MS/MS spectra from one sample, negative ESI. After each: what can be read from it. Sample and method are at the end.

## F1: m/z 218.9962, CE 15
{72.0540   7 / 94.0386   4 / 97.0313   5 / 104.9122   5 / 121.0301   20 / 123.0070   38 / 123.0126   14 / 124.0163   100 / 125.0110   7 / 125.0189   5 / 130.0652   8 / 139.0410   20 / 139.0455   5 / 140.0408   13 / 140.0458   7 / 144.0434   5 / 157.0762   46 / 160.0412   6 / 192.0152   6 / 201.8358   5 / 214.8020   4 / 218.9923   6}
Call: C7H7O6S-; most likely C7H8O6S as [M-H]-. No structure assigned. This scan alone may not settle the call. Observed at 1.7 min.
Candidates for C7H8O6S [M-H]-, with the chance of each: Methylpyrogallol sulfate 1, COc1cccc(O)c1OS(=O)(=O)O, p=0.08 | Methylpyrogallol sulfate 2, COc1cccc(OS(=O)(=O)O)c1O, p=0.06 | 2-methylpyrogallol sulfate, COc1c(O)cccc1OS(=O)(=O)O, p=0.03 | other, p=0.83
Peak formulas, by exact mass: 139.0410: C7H7O3- (SO3 lost) | 121.0301: C7H5O2- (H2O4S lost)

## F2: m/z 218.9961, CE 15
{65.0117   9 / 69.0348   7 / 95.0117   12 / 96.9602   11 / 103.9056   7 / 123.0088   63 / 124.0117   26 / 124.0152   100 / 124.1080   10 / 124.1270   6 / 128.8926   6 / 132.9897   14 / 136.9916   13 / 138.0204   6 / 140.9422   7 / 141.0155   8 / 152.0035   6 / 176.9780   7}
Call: The ion is C7H7O6S-. This scan alone may not settle the call. Observed at 1.3 min.

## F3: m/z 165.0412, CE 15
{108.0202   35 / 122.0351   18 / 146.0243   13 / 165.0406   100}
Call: C6H5N4O2-; most likely C6H6N4O2 as [M-H]-. No structure assigned. Observed at 1.7 min.
Candidates for C6H6N4O2 [M-H]-, with the chance of each: 1-Methylxanthine, Cn1c(=O)[nH]c2nc[nH]c2c1=O, p=0.26 | 1,4,6,7-tetrahydroimidazo[4,5-d][1,3]diazepine-5,8-dione, O=C1NCC(=O)c2[nH]cnc2N1, p=0.07 | 5-(4-hydroxy-1H-imidazol-5-yl)-1H-imidazol-4-ol, Oc1nc[nH]c1-c1[nH]cnc1O, p=0.07 | other, p=0.60
Peak formulas, by exact mass: 165.0406: precursor | 122.0351: C5H4N3O- (HNCO lost) | 108.0202: C4H2N3O- (C2H3NO lost)

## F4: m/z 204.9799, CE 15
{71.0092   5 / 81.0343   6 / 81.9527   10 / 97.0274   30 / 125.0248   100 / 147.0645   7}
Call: Ion formula probably C6H5O6S-. Observed at 1.5 min.
Candidates for C6H6O6S [M-H]-, with the chance of each: 3-Hydroxy-2-methyl-4-pyrone sulfate, Cc1occc(=O)c1OS(=O)(=O)O, p=0.08 | O=S(=O)(O)Oc1cc(O)cc(O)c1, p=0.05 | other, p=0.87
Peak formulas, by exact mass: 125.0248: C6H5O3- (SO3 lost) | 81.0343: C5H5O-

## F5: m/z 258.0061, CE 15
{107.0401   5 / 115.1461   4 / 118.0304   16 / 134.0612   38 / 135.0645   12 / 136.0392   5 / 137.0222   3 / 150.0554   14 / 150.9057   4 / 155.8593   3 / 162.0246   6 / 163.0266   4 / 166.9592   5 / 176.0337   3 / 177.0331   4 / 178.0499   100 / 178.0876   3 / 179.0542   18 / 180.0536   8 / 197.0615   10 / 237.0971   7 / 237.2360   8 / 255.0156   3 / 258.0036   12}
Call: Ion formula probably C9H8NO6S-. This scan alone may not settle the call. Observed at 1.6 min.
Peak formulas, by exact mass: 178.0499: C9H8NO3- (SO3 lost) | 150.0554: C8H8NO2- | 136.0392: C7H6NO2- | 134.0612: C8H8NO- | 118.0304: C7H4NO-

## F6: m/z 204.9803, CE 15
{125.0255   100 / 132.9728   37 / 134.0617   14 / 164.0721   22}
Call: C6H5O6S-; most likely C6H6O6S as [M-H]-. No structure assigned. Observed at 1.4 min.
Candidates for C6H6O6S [M-H]-, with the chance of each: Pyrogallol-2-O-sulfate, O=S(=O)(O)Oc1c(O)cccc1O, p=0.05 | Pyrogallol-1-O-sulphate, O=S(=O)(O)Oc1cccc(O)c1O, p=0.05 | O=S(=O)(O)Oc1cc(O)cc(O)c1, p=0.04 | 3-Hydroxy-2-methyl-4-pyrone sulfate, Cc1occc(=O)c1OS(=O)(=O)O, p=0.03 | other, p=0.83
Peak formulas, by exact mass: 125.0255: C6H5O3- (SO3 lost)

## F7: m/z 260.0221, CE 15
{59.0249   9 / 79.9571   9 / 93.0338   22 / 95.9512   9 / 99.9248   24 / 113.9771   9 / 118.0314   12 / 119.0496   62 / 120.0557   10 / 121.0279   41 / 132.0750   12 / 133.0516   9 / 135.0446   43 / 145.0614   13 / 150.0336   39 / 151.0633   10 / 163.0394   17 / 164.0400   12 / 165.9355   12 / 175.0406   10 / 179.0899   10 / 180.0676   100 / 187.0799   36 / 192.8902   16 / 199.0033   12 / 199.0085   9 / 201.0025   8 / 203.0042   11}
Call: The ion is C9H10NO6S-. This scan alone may not settle the call. Observed at 1.4 min.
Peak formulas, by exact mass: 199.0085: C8H7O4S- (CH3NO2 lost) | 180.0676: C9H10NO3- (SO3 lost) | 163.0394: C9H7O3- (H3NO3S lost) | 135.0446: C8H7O2- | 119.0496: C8H7O- | 93.0338: C6H5O-

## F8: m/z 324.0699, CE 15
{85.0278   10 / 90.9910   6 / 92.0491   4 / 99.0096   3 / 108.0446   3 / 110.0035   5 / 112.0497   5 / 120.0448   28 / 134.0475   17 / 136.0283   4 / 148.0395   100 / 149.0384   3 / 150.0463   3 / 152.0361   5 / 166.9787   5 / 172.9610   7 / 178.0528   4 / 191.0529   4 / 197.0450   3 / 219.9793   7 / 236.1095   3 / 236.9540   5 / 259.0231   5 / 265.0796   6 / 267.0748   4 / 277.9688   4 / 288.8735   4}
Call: Ion formula probably C14H14NO8-. This scan alone may not settle the call. Observed at 1.5 min.
Peak formulas, by exact mass: 259.0231: C13H7O6- (CH7NO2 lost) | 152.0361: C7H6NO3- | 148.0395: C8H6NO2- | 120.0448: C7H6NO-

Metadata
Mass spectrometer: Waters SYNAPT G2-S
